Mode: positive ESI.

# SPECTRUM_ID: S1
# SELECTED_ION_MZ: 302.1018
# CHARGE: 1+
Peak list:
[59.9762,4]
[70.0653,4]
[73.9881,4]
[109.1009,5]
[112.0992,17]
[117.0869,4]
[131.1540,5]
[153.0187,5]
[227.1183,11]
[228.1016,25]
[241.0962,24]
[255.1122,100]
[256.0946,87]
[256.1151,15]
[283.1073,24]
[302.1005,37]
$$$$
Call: Reads as metal adduct ion. Confidence 0.52. Observed at 3.6 min.

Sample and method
Organism or sample type: Homo sapiens
Acquired on: Q Exactive
Extract: methanol-water (4:1)
Time: Visit1
Material: blood plasma
Clinical group: sleep deprivation
Method: C18 positive mode Q Exactive
Sampling clock time: 17:20
Project: ONR Primary - Human-Plasma
MassIVE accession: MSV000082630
